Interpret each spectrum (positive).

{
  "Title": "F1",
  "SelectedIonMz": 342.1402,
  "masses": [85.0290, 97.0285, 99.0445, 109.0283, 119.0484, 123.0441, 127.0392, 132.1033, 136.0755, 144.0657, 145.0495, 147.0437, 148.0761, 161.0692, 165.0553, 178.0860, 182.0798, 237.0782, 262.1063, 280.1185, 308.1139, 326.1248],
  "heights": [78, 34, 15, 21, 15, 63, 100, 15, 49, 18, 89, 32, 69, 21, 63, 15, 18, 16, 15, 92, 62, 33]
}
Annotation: Tentative composition C12H24NO10+. Confidence 0.84. Eluted at 0.3 min.
Peak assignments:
  178.0860 C10H12NO2+
  165.0553 C9H9O3+
  147.0437 C9H7O2+
  145.0495 C6H9O4+
  127.0392 C6H7O3+
  123.0441 C7H7O2+
  119.0484 C8H7O+
  109.0283 C6H5O2+
  99.0445 C5H7O2+
  97.0285 C5H5O2+
  85.0290 C4H5O2+

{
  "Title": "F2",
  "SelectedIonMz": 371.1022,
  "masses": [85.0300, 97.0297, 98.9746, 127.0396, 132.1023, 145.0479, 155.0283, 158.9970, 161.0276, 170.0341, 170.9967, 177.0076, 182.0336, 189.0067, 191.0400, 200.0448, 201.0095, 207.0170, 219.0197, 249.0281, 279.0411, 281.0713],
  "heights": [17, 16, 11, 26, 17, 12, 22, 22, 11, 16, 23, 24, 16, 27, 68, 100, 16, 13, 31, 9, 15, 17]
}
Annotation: Small ions: 132.1023 C6H14NO2+, 127.0396 C6H7O3+. Eluted at 0.4 min.

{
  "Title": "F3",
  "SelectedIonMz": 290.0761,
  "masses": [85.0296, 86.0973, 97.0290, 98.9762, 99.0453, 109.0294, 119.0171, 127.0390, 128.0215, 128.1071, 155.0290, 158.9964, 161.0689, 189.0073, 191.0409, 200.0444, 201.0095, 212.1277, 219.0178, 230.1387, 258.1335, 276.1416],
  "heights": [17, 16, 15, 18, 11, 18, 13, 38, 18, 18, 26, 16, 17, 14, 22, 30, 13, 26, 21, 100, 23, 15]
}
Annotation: Small ions: 127.0390 C6H7O3+, 97.0290 C5H5O2+. Eluted at 0.4 min.

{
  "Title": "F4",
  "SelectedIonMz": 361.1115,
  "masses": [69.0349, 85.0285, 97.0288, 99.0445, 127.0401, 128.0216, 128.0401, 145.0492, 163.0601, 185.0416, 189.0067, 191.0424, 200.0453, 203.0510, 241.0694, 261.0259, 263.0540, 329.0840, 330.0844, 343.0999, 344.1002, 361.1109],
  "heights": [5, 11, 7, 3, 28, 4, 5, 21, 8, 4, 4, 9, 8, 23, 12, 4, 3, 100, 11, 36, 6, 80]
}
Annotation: Tentative composition C13H22NaO10+. Confidence 0.67. Eluted at 0.5 min.
Peak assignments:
  361.1109 precursor
  343.0999 C13H20NaO9+
  329.0840 C12H18NaO9+
  241.0694 C9H14NaO6+
  163.0601 C6H11O5+
  145.0492 C6H9O4+
  127.0401 C6H7O3+
  97.0288 C5H5O2+
  85.0285 C4H5O2+

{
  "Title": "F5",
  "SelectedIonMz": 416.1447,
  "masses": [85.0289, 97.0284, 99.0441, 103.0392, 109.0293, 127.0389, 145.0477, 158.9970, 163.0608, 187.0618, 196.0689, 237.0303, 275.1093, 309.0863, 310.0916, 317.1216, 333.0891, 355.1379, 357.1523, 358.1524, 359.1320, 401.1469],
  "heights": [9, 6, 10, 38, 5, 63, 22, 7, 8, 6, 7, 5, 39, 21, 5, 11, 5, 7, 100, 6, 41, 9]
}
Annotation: Small ions: 127.0389 C6H7O3+, 103.0392 C4H7O3+, 99.0441 C5H7O2+, 97.0284 C5H5O2+, 85.0289 C4H5O2+. Eluted at 2.9 min.

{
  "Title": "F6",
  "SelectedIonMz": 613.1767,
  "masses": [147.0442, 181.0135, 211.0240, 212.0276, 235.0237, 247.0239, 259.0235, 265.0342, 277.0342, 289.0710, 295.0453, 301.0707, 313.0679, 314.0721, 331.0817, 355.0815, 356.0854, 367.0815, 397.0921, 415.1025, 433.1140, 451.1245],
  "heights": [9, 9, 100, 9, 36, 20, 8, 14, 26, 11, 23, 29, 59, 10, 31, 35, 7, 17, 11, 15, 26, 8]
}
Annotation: [M+H]+ of C27H32O16; best candidate, uncertain: Hydroxysafflor Yellow A, O=C1C(=C(O)C=Cc2ccc(O)cc2)C(O)=C(C2OC(CO)C(O)C(O)C2O)C(=O)C1(O)C1OC(CO)C(O)C(O)C1O. Confidence 0.67. Eluted at 3.0 min.
Structure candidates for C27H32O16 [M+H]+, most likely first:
  Hydroxysafflor Yellow A, O=C1C(=C(O)C=Cc2ccc(O)cc2)C(O)=C(C2OC(CO)C(O)C(O)C2O)C(=O)C1(O)C1OC(CO)C(O)C(O)C1O (0.67)
  O=C1C(=C(O)C=Cc2ccc(O)cc2)C(O)=C(C(O)C2OCC(O)C(O)C2O)C(=O)C1(O)C1OC(CO)C(O)C(O)C1O (0.05)
  O=C1C(=C(O)C=Cc2ccc(O)cc2)C(O)=C(C2OC(CO)C(O)C(O)C2O)C(=O)C1(O)C1OC(O)C(O)C(CO)C1O (0.05)
  other (0.23)
Peak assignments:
  451.1245 C21H23O11+
  433.1140 C21H21O10+
  415.1025 C21H19O9+
  355.0815 C19H15O7+
  331.0817 C17H15O7+
  301.0707 C16H13O6+
  295.0453 C13H11O8+
  289.0710 C15H13O6+
  277.0342 C13H9O7+
  265.0342 C12H9O7+
  259.0235 C13H7O6+
  247.0239 C12H7O6+
  235.0237 C11H7O6+
  211.0240 C9H7O6+
  181.0135 C8H5O5+
  147.0442 C9H7O2+

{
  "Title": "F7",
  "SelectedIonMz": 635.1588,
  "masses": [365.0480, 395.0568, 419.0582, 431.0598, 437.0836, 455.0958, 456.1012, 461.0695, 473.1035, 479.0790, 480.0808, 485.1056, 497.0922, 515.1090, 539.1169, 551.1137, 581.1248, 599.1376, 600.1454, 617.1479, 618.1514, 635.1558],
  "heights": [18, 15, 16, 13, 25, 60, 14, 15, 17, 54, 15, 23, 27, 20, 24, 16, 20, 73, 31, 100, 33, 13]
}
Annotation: Ion C27H32NaO16+, likely [M+Na]+ of C27H32O16; structure open. Confidence 0.89. Eluted at 3.0 min.
Structure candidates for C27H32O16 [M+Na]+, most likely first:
  Hydroxysafflor Yellow A, O=C1C(=C(O)C=Cc2ccc(O)cc2)C(O)=C(C2OC(CO)C(O)C(O)C2O)C(=O)C1(O)C1OC(CO)C(O)C(O)C1O (0.15)
  O=C(C=Cc1ccc(O)cc1)C1=C(O)C(O)(C2OC(O)C(O)C(CO)C2O)C(O)=C(C2OC(CO)C(O)C(O)C2O)C1=O (0.05)
  O=C(C=Cc1ccc(O)cc1)C1=C(O)C(O)(C2OC(CO)C(O)C(O)C2O)C(O)=C(C(O)C2OCC(O)C(O)C2O)C1=O (0.04)
  other (0.76)
Peak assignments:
  635.1558 precursor
  617.1479 C27H30NaO15+
  485.1056 C22H22NaO11+
  479.0790 C19H20NaO13+
  461.0695 C19H18NaO12+
  455.0958 C21H20NaO10+
  437.0836 C21H18NaO9+
  431.0598 C18H16NaO11+
  419.0582 C17H16NaO11+
  365.0480 C14H14NaO10+

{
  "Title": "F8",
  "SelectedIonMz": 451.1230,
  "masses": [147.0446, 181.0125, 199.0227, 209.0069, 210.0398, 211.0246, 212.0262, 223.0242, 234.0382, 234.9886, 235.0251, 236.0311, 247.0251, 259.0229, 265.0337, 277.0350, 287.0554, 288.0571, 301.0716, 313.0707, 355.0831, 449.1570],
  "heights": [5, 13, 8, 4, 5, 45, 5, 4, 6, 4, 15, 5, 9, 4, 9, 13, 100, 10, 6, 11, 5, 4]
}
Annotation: Tentative composition C21H23O11+. Confidence 0.63. Eluted at 3.0 min.
Peak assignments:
  313.0707 C17H13O6+
  301.0716 C16H13O6+
  287.0554 C15H11O6+
  277.0350 C13H9O7+
  265.0337 C12H9O7+
  211.0246 C9H7O6+
  181.0125 C8H5O5+
  147.0446 C9H7O2+

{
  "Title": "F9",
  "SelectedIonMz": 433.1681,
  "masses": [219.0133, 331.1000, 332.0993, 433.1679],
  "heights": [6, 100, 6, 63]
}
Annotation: Ion C17H30NaO11+, likely [M+Na]+ of C17H30O11; structure open. This scan alone may not settle the call. Confidence 0.89. Eluted at 3.2 min.
Peak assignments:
  433.1679 precursor
  331.1000 C12H20NaO9+
  219.0133 C7H7O8+

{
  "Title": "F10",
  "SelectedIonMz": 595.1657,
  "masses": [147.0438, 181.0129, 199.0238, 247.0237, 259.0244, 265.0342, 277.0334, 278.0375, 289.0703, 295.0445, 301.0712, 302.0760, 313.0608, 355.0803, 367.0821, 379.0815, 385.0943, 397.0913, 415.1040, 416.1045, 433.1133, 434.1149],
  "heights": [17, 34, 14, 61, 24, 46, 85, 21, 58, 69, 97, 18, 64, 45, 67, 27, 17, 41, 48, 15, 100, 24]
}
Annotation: [M+H-H2O]+ of C27H32O16; best candidate, uncertain: Hydroxysafflor Yellow A, O=C1C(=C(O)C=Cc2ccc(O)cc2)C(O)=C(C2OC(CO)C(O)C(O)C2O)C(=O)C1(O)C1OC(CO)C(O)C(O)C1O. Confidence 0.52. Eluted at 3.5 min.
Structure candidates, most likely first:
  Hydroxysafflor Yellow A, O=C1C(=C(O)C=Cc2ccc(O)cc2)C(O)=C(C2OC(CO)C(O)C(O)C2O)C(=O)C1(O)C1OC(CO)C(O)C(O)C1O as [M+H-H2O]+ (0.52)
  O=C1C(=C(O)C=Cc2ccc(O)cc2)C(=O)C(O)(C2OC(CO)C(O)C(O)C2O)C2=C1C1OC(CO)C(O)C(O)C1O2 as [M+H]+ (0.12)
  O=C1C(=C(O)C=Cc2ccc(O)cc2)C(O)=C(C(O)C2OCC(O)C(O)C2O)C(=O)C1(O)C1OC(CO)C(O)C(O)C1O as [M+H-H2O]+ (0.06)
  O=C1C2=C(OC3(C2)OCC(O)C(O)C3O)C(O)(C2OC(CO)C(O)C(O)C2O)C(=O)C1=C(O)C=Cc1ccc(O)cc1 as [M+H]+ (0.05)
  other (0.25)
Peak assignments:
  433.1133 C21H21O10+
  415.1040 C21H19O9+
  397.0913 C21H17O8+
  367.0821 C20H15O7+
  301.0712 C16H13O6+
  295.0445 C13H11O8+
  289.0703 C15H13O6+
  265.0342 C12H9O7+
  259.0244 C13H7O6+
  247.0237 C12H7O6+
  199.0238 C8H7O6+
  181.0129 C8H5O5+
  147.0438 C9H7O2+

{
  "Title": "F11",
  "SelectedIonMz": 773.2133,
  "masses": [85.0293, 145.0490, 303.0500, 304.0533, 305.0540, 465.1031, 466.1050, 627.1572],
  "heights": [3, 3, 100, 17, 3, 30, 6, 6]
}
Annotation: Ion C33H41O21+, likely [M+H]+ of C33H40O21; structure open. Confidence 0.97. Eluted at 3.5 min.
Structure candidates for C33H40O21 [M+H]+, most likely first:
  CC1OC(OC2C(Oc3c(-c4ccc(O)c(O)c4)oc4cc(OC5OC(CO)C(O)C(O)C5O)cc(O)c4c3=O)OC(CO)C(O)C2O)C(O)C(O)C1O (0.08)
  CC1OC(OCC2OC(Oc3c(-c4ccc(O)cc4)oc4cc(O)c(OC5OC(CO)C(O)C(O)C5O)c(O)c4c3=O)C(O)C(O)C2O)C(O)C(O)C1O (0.04)
  CC1OC(OCC2OC(Oc3cc(O)c4c(=O)c(OC5OC(CO)C(O)C(O)C5O)c(-c5ccc(O)c(O)c5)oc4c3)C(O)C(O)C2O)C(O)C(O)C1O (0.03)
  other (0.85)
Peak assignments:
  627.1572 C27H31O17+
  465.1031 C21H21O12+
  303.0500 C15H11O7+

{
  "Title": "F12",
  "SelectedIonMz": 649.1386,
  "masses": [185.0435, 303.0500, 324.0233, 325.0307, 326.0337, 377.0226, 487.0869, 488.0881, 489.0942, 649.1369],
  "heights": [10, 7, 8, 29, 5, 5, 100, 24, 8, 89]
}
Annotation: Tentatively q-Gal-glu, O=c1c(OC2OC(CO)C(O)C(O)C2O)c(-c2ccc(O)c(O)c2)oc2cc(OC3OC(CO)C(O)C(O)C3O)cc(O)c12 or a related isomer (C27H30O17, [M+Na]+). Confidence 0.52. Eluted at 3.6 min.
Peak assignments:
  649.1369 precursor
  303.0500 C15H11O7+

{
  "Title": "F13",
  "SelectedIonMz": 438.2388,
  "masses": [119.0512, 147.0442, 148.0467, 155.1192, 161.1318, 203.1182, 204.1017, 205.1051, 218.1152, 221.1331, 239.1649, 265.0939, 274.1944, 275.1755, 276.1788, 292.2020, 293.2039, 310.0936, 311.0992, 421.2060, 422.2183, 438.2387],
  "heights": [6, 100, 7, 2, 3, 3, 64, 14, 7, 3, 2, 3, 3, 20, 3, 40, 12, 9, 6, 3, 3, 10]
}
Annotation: Likely Dicoumaroyl Spermidine, O=C(C=Cc1ccc(O)cc1)NCCCCNCCCNC(=O)C=Cc1ccc(O)cc1 (C25H31N3O4, [M+H]+). Confidence 0.78. Eluted at 3.7 min.
Structure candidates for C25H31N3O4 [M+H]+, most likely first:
  Dicoumaroyl Spermidine, O=C(C=Cc1ccc(O)cc1)NCCCCNCCCNC(=O)C=Cc1ccc(O)cc1 (0.78)
  O=C1CC(c2ccc(O)cc2)NCCCN(C(=O)C=Cc2ccc(O)cc2)CCCCN1 (0.07)
  other (0.15)
Peak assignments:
  438.2387 precursor
  292.2020 C16H26N3O2+
  275.1755 C16H23N2O2+
  204.1017 C12H14NO2+ (piece *CCCNC(=O)C=Cc1ccc(O)cc1)
  147.0442 C9H7O2+ coumaroyl acylium

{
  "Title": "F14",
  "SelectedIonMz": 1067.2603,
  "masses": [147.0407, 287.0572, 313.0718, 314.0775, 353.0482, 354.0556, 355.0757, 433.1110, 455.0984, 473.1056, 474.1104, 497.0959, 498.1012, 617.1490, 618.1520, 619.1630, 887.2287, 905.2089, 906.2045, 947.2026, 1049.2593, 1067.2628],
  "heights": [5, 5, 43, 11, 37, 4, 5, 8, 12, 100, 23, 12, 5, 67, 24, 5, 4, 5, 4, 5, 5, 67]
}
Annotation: Tentatively O=C(C=Cc1ccc(O)cc1)C1=C(O)C2=C(OC(C(O)C(O)C(O)CO)C2C2=C(O)C(=C(O)C=Cc3ccc(O)cc3)C(=O)C(O)(C3OC(CO)C(O)C(O)C3O)C2=O)C(O)(C2OC(CO)C(O)C(O)C2O)C1=O or a related isomer (C48H52O26, [M+Na]+). Another ion of the same compound would help confirm this. Confidence 0.51. Eluted at 3.9 min.
Peak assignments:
  1067.2628 precursor
  905.2089 C42H42NaO21+
  473.1056 C21H22NaO11+
  455.0984 C23H19O10+
  433.1110 C19H22NaO10+
  353.0482 C13H14NaO10+
  313.0718 C17H13O6+

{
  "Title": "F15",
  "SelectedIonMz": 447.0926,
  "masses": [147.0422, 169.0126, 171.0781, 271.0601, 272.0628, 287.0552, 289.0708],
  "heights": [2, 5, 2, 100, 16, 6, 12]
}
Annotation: Likely apigenin-7-O-glucuronide, O=C(O)C1OC(Oc2cc(O)c3c(=O)cc(-c4ccc(O)cc4)oc3c2)C(O)C(O)C1O or a close isomer (C21H18O11, [M+H]+). Confidence 0.76. Eluted at 4.0 min.
Structure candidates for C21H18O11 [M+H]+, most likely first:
  apigenin-7-O-glucuronide, O=C(O)C1OC(Oc2cc(O)c3c(=O)cc(-c4ccc(O)cc4)oc3c2)C(O)C(O)C1O (0.18)
  baicalin, O=C(O)C1OC(Oc2cc3oc(-c4ccccc4)cc(=O)c3c(O)c2O)C(O)C(O)C1O (0.08)
  other (0.74)
Peak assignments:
  289.0708 C15H13O6+
  287.0552 C15H11O6+
  271.0601 C15H11O5+
  169.0126 C7H5O5+

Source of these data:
Source given for the study: food metagenome
Instrument: maXis
Preparation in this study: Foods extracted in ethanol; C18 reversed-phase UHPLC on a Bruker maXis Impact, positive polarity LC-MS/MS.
Sample metadata: material: food; dose: 25x dilution; method: C18 RP-UHPLC, positive mode, maXis Impact; extract: ethanol
Project: FOOD Project - Plate 1
